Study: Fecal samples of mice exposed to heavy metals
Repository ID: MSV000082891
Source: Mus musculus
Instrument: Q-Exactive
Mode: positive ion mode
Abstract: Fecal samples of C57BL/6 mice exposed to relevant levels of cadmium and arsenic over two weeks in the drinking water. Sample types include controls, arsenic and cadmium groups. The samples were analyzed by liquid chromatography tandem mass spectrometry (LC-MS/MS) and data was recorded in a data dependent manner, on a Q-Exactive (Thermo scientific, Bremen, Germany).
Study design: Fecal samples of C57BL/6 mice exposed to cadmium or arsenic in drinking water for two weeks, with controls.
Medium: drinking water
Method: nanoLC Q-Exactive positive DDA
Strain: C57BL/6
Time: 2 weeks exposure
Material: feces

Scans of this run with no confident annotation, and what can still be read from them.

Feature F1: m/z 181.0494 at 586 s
strong (>30%): 181.050 [precursor]
medium (5-30%): 79.055 [C6H7+] 81.034 [C5H5O+] 85.029 [C4H5O2+ (C5H4O2 lost)] 93.070 [C7H9+ (C2O4 lost)] 99.045 [C5H7O2+ (C4H2O2 lost)] 107.086 113.024 [C5H5O3+ (C4H4O lost)] 121.065 121.102 135.081 135.092 137.060 [C8H9O2+ (CO2 lost)] 151.076 153.055 [C8H9O3+ (CO lost)] 163.087 171.065
weak (<5%): 65.039 [C5H5+] 91.055 [C7H7+ (C2H2O4 lost)] 105.070 117.070 119.049 [C8H7O+ (CH2O3 lost)] 123.081 125.060 [C7H9O2+ (C2O2 lost)] 135.117 163.040 [C9H7O3+ (H2O lost)] 163.075 163.112
Call: Tentative composition C9H9O4+. (p = 0.86).
Structure candidates for C9H10O5 [M+H-H2O]+, most likely first: Syringic acid, COc1cc(C(=O)O)cc(OC)c1O: 0.14; something else: 0.86

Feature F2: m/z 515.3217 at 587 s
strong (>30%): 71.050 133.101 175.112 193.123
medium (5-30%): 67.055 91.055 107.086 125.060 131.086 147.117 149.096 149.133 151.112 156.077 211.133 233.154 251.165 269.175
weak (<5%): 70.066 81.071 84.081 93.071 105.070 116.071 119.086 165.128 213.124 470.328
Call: Ranked ion formulas (unconfirmed): C27H47O9+, score 0.83. Top candidate: [M+H]+ of C27H46O9. If C27H47O9+: fragments: 269.175 C15H25O4+, 251.165 C15H23O3+, 233.154 C15H21O2+, 211.133 C12H19O3+, 193.123 C12H17O2+, 175.112 C12H15O+, 165.128 C11H17O+, 151.112 C10H15O+, 149.133 C11H17+, 149.096 C10H13O+, 147.117 C11H15+, 133.101 C10H13+, 131.086 C10H11+, 125.060 C7H9O2+, 107.086 C8H11+, 105.070 C8H9+, 91.055 C7H7+, 81.071 C6H9+, 71.050 C4H7O+, 67.055 C5H7+.

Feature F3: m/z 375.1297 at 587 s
strong (>30%): 86.097 [C5H12N+] 243.088
medium (5-30%): 84.082 [C5H10N+] 87.100 97.029 [C5H5O2+] 128.071 [C6H10NO2+] 357.119 [C17H17N4O5+ (H2O lost)] 375.130 [precursor]
weak (<5%): 69.071 70.066 72.082 73.029 84.045 85.029 95.050 115.039 116.071 130.050 130.086 132.102 142.087 243.134 245.187 285.099 339.109
Call: Tentative composition C17H19N4O6+. (p = 0.68).
Structure candidates for C17H18N4O6 [M+H]+, most likely first: Vitamin B2 aldehyde, Cc1cc2nc3c(=O)[nH]c(=O)nc-3n(CC(O)C(O)C(O)C=O)c2cc1C: 0.41; Cc1cc2nc3c(=O)[nH]c(=O)nc-3n(CC3OC(O)C(O)C3O)c2cc1C: 0.11; Cc1cc2nc3c(=O)[nH]c(=O)nc-3n(C3OCC(O)C(O)C3O)c2cc1C: 0.06; something else: 0.42

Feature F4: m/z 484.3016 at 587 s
strong (>30%): 484.302 [precursor]
medium (5-30%): 110.072 [C5H8N3+] 156.077 [C6H10N3O2+] 420.286 [C23H38N3O4+ (CH2O2 + H2O lost)] 438.297 [C23H40N3O5+ (CH2O2 lost)] 466.292 [C24H40N3O6+ (H2O lost)]
weak (<5%): 83.061 [C4H7N2+] 95.061 [C5H7N2+] 99.081 109.102 112.087 [C5H10N3+] 113.071 125.096 139.112 151.112 193.122 211.133 293.212 [C18H29O3+] 422.302 423.286 439.285 440.313 [C23H42N3O5+ (CO2 lost)] 467.290
Call: Tentative composition C24H42N3O7+. This ion alone may not settle the call. (p = 0.61)

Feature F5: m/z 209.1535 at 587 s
strong (>30%): 81.071 [C6H9+] 93.070 [C7H9+] 95.086 [C7H11+] 109.102 [C8H13+] 149.060 149.096 [C10H13O+ (C3H8O lost)] 149.133 [C11H17+ (C2H4O2 lost)] 163.076 165.055 167.071 191.071
medium (5-30%): 67.055 [C5H7+] 95.050 [C6H7O+] 107.086 [C8H11+] 109.065 [C7H9O+] 121.102 [C9H13+ (C4H8O2 lost)] 131.086 [C10H11+ (C3H10O2 lost)] 133.101 [C10H13+ (C3H8O2 lost)] 135.081 [C9H11O+ (C4H10O lost)] 145.101 [C11H13+ (C2H8O2 lost)] 153.091 [C9H13O2+ (C4H8 lost)] 163.112 [C11H15O+ (C2H6O lost)] 163.148 [C12H19+ (CH2O2 lost)] 167.143 [C11H19O+ (C2H2O lost)] 173.133 [C13H17+ (2 H2O lost)] 191.107 191.143 [C13H19O+ (H2O lost)] 209.154 [precursor]
Call: C13H21O2+; most likely C13H20O2 as [M+H]+. No structure assigned. (p = 0.81)

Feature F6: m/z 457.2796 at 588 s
strong (>30%): 133.101 [C10H13+] 193.123 [C12H17O2+] 211.133 [C12H19O3+]
medium (5-30%): 71.050 [C4H7O+] 91.055 [C7H7+] 131.086 [C10H11+] 147.117 [C11H15+] 149.133 [C11H17+] 151.112 [C10H15O+] 175.112 [C12H15O+]
weak (<5%): 67.055 [C5H7+] 70.066 84.081 93.070 105.070 107.086 119.086 125.060 [C7H9O2+] 130.087 149.096 155.070 165.128 293.211
Call: Tentative composition C24H41O8+. (p = 0.81)

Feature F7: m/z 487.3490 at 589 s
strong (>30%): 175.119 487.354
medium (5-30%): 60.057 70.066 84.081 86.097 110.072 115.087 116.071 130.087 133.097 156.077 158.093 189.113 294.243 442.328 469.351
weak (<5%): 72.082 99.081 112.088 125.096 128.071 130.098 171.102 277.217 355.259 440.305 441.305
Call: Mass differences fit CH3NO to 442.328. Ranked ion formulas (unconfirmed): C24H47N4O6+, score 0.57. Top candidate: [M+H]+ of C24H46N4O6. If C24H47N4O6+: assigned ions: 442.328 C23H44N3O5+, 355.259 C19H35N2O4+, 294.243 C18H32NO2+, 277.217 C18H29O2+, 189.113 C9H17O4+, 175.119 C6H15N4O2+, 171.102 C9H15O3+, 158.093 C6H12N3O2+, 156.077 C6H10N3O2+, 133.097 C5H13N2O2+, 130.098 C5H12N3O+, 130.087 C6H12NO2+, 128.071 C6H10NO2+, 125.096 C8H13O+, 116.071 C5H10NO2+, 115.087 C5H11N2O+, 112.088 C5H10N3+, 110.072 C5H8N3+, 99.081 C6H11O+, 86.097 C5H12N+, 84.081 C5H10N+, 72.082 C4H10N+, 70.066 C4H8N+.

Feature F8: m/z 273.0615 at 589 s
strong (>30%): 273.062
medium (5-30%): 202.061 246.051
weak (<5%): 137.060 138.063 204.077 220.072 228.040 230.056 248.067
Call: Mass differences fit HCN to 246.051, HNCO to 230.056. Ranked ion formulas (unconfirmed): C12H9N4O4+, score 0.09.

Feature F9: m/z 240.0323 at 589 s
strong (>30%): 240.033 [precursor]
medium (5-30%): 124.040 [C6H6NO2+] 165.025 [C8H7NOS+•] 194.027 [C9H8NO2S+ (CH2O2 lost)]
weak (<5%): 84.081 91.055 93.070 96.045 105.071 107.086 109.065 111.045 119.086 123.081 133.101 135.081 147.117 151.039 165.053 175.112 179.070 194.080 194.117 194.154 197.045 222.022 [C10H8NO3S+ (H2O lost)] 222.075 222.112
Call: Tentative composition C10H10NO4S+. A better scan would help confirm this. (p = 0.76)

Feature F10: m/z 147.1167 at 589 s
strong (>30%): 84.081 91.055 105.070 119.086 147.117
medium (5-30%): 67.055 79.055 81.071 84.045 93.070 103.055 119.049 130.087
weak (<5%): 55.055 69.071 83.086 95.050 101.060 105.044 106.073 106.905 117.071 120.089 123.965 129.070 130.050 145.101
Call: Mass differences fit C2H4 to 119.086, C3H6 to 105.070, C4H8 to 91.055. Small ions: 119.086 C9H11+, 105.070 C8H9+, 103.055 C8H7+, 93.070 C7H9+, 91.055 C7H7+, 81.071 C6H9+, 79.055 C6H7+, 69.071 C5H9+, 67.055 C5H7+. Possible markers: 91.055 (benzyl or tropylium).

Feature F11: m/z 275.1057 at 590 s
strong (>30%): 116.071 [C5H10NO2+] 130.086 [C6H12NO2+] 172.112 229.134
medium (5-30%): 70.066 [C4H8N+] 84.081 [C5H10N+] 102.092 [C5H12NO+] 104.053 [C4H10NS+] 257.129
weak (<5%): 56.050 130.066 211.123 227.103 247.111
Call: C11H19N2O4S+; most likely C11H18N2O4S as [M+H]+. No structure assigned. (p = 0.74).
Structure candidates for C11H18N2O4S [M+H]+, most likely first: CSCCC(NC=O)C(=O)N1CCCC1C(=O)O (in silico): 0.20; something else: 0.80

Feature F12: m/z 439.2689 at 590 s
strong (>30%): 133.101 [C10H13+]
medium (5-30%): 70.066 91.055 [C7H7+] 105.070 [C8H9+] 131.086 [C10H11+] 147.117 [C11H15+] 151.112 [C10H15O+] 155.071 [C8H11O3+] 175.112 [C12H15O+] 193.123 [C12H17O2+] 211.133 [C12H19O3+] 213.124
weak (<5%): 67.055 69.071 71.050 [C4H7O+] 72.082 81.071 84.081 86.097 93.070 107.086 116.071 119.086 125.060 137.060 151.076 165.128
Call: Tentative composition C24H39O7+. This ion alone may not settle the call. (p = 0.74)

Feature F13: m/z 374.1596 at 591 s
strong (>30%): 191.070 [C11H11O3+] 209.081 [C11H13O4+]
medium (5-30%): 86.097 [C5H12N+] 163.076 [C10H11O2+] 165.055 [C9H9O3+] 167.070 [C9H11O3+]
weak (<5%): 120.081 149.060 [C9H9O2+] 166.086
Call: Tentative composition C20H24NO6+. (p = 0.90)

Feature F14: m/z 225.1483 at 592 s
strong (>30%): 99.045 [C5H7O2+] 147.081 [C10H11O+ (C3H10O2 lost)] 161.096 [C11H13O+ (C2H8O2 lost)] 189.091 207.101
medium (5-30%): 81.071 [C6H9+] 95.086 [C7H11+] 99.081 [C6H11O+] 105.070 [C8H9+] 107.086 [C8H11+] 109.065 [C7H9O+] 109.102 [C8H13+] 119.086 [C9H11+] 121.102 [C9H13+] 123.081 [C8H11O+] 123.117 [C9H15+] 133.101 [C10H13+ (C3H8O3 lost)] 137.096 [C9H13O+ (C4H8O2 lost)] 137.133 [C10H17+ (C3H4O3 lost)] 143.086 [C11H11+ (C2H10O3 lost)] 149.096 [C10H13O+ (C3H8O2 lost)] 163.112 [C11H15O+ (C2H6O2 lost)] 165.091 [C10H13O2+ (C3H8O lost)] 179.106 189.127 207.065 207.137 208.060
Call: C13H21O3+; most likely C13H20O3 as [M+H]+. No structure assigned. (p = 0.72)

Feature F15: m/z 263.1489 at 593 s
strong (>30%): 107.086 [C8H11+] 109.102 [C8H13+] 121.102 [C9H13+] 149.133 [C11H17+] 157.076 163.112 [C11H15O+] 163.148 169.086 [C9H13O3+ (C3H10O3 lost)] 181.123 [C11H17O2+ (CH6O4 lost)] 191.107 [C12H15O2+ (H8O4 lost)] 191.143 209.118 [C12H17O3+ (3 H2O lost)] 209.154 227.128 [C12H19O4+ (2 H2O lost)]
medium (5-30%): 81.071 [C6H9+] 85.065 [C5H9O+] 93.071 [C7H9+] 95.086 [C7H11+] 128.071 135.117 [C10H15+] 139.076 [C8H11O2+] 147.117 [C11H15+] 153.091 [C9H13O2+] 167.107 [C10H15O2+ (C2H8O4 lost)] 171.102 [C9H15O3+ (C3H8O3 lost)] 173.133 175.087 203.083
Call: Tentative composition C12H23O6+. (p = 0.63)

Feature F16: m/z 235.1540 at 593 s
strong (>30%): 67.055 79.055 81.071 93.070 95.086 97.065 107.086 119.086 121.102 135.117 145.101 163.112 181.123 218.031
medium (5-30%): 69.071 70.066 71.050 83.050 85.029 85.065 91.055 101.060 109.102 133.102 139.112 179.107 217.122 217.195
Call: Mass differences fit 3 H2O to 181.123. Small ions: 107.086 C8H11+, 101.060 C5H9O2+, 95.086 C7H11+, 93.070 C7H9+, 91.055 C7H7+, 85.065 C5H9O+, 81.071 C6H9+, 79.055 C6H7+, 71.050 C4H7O+, 70.066 C4H8N+, 69.071 C5H9+, 67.055 C5H7+. Possible markers: 91.055 (benzyl or tropylium), 70.066 (proline immonium).

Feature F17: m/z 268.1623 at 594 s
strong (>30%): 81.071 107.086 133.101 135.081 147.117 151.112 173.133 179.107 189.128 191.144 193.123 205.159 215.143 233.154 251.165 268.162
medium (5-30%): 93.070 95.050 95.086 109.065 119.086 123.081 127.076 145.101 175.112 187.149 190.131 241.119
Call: Tentative composition C15H23O4+. The selected precursor is its M+1 isotope peak. (p = 0.70)

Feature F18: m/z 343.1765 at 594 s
strong (>30%): 70.066 [C4H8N+] 130.065 [C9H8N+] 168.114 [C8H14N3O+] 214.119 [C9H16N3O3+]
medium (5-30%): 71.069 84.081 [C5H10N+] 116.071 [C5H10NO2+] 184.098 [C9H14NO3+] 212.092 [C8H12N4O3+•] 213.096 229.155
weak (<5%): 72.081 81.071 86.061 86.097 [C5H12N+] 95.086 114.055 [C5H8NO2+] 138.091 151.087 183.114 185.101 186.088 192.102 197.093 215.123 230.158 326.181
Call: C18H23N4O3+; most likely C18H22N4O3 as [M+H]+. No structure assigned. (p = 0.72)

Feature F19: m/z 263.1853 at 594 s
strong (>30%): 107.086 [C8H11+] 121.102 [C9H13+] 149.133 [C11H17+] 157.076 163.112 [C11H15O+] 163.148 [C12H19+] 169.086 181.123 [C11H17O2+ (C2H10O3 lost)] 191.107 209.118 209.154 [C13H21O2+ (3 H2O lost)] 227.128
medium (5-30%): 81.071 [C6H9+] 85.065 [C5H9O+] 93.070 [C7H9+] 95.086 [C7H11+] 105.070 [C8H9+] 109.102 [C8H13+] 135.117 [C10H15+] 139.076 [C8H11O2+] 147.117 [C11H15+] 153.091 167.107 [C10H15O2+ (C3H12O3 lost)] 171.102 173.133 [C13H17+ (H10O5 lost)] 175.087 191.143 [C13H19O+ (H8O4 lost)] 203.083
Call: Tentative composition C13H27O5+. (p = 0.78)
